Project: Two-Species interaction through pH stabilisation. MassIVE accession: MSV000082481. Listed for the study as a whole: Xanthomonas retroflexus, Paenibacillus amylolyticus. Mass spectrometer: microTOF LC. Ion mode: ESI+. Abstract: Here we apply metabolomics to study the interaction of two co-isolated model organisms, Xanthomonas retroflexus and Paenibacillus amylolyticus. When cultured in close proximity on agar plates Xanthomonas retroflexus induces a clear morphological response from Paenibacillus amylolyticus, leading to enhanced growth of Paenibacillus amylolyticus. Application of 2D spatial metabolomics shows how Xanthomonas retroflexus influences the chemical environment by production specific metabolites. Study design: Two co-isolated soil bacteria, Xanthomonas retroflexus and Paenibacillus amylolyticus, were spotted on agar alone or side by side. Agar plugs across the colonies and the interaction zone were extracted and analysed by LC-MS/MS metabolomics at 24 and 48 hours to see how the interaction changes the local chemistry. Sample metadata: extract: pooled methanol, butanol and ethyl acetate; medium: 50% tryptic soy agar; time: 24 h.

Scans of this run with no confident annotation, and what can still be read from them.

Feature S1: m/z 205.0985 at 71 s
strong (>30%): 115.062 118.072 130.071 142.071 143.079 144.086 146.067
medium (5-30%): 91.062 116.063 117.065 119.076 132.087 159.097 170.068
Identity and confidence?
Ion formula C11H13N2O2+; adduct and structure open. Some main peaks are unassigned, so the spectrum may be mixed.

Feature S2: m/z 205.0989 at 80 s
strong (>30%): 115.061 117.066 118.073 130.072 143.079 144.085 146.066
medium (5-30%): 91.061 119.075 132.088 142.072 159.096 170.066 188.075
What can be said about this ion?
Ion formula C11H13N2O2+; adduct and structure open. Some main peaks are unassigned, so the spectrum may be mixed.

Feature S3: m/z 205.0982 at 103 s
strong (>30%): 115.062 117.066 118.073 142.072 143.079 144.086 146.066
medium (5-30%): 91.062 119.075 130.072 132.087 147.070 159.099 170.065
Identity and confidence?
Ion formula C11H13N2O2+; adduct and structure open. Some main peaks are unassigned, so the spectrum may be mixed.

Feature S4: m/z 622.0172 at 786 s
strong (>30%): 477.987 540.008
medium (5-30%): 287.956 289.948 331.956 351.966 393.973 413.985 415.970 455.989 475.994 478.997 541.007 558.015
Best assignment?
Likely inorganic or metal-containing ion. This scan alone may not settle the call. (p = 0.73)

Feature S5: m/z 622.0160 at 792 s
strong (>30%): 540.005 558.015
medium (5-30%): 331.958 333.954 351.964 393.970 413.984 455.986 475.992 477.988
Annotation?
Likely inorganic or metal-containing ion. This scan alone may not settle the call. (p = 0.74)

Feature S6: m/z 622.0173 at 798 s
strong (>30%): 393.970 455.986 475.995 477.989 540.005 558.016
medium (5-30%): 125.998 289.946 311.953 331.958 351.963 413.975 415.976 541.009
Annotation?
Likely inorganic or metal-containing ion. This scan alone may not settle the call. (p = 0.63)
